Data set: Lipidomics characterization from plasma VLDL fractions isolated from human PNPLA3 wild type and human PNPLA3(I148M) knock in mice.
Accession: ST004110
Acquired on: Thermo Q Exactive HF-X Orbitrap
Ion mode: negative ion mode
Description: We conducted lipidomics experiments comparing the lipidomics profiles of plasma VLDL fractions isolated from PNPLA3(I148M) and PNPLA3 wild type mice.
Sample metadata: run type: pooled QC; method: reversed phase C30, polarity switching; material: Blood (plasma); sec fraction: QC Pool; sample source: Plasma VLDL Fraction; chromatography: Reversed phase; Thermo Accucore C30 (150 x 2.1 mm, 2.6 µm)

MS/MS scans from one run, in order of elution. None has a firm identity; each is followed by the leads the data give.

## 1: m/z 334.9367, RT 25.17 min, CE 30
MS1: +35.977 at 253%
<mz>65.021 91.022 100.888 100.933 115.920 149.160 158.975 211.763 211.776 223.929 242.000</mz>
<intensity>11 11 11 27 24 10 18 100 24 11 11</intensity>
Reads as inorganic or metal-containing ion. Estimated probability 0.65.

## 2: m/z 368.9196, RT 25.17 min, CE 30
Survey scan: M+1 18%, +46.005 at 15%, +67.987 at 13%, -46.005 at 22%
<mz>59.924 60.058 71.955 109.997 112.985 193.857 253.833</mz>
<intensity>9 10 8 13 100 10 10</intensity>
Reads as inorganic or metal-containing ion. Estimated probability 0.65.

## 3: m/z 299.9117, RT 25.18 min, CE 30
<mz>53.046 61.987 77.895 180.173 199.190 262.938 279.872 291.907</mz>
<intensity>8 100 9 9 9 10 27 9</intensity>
Reads as inorganic or metal-containing ion. Estimated probability 0.65.
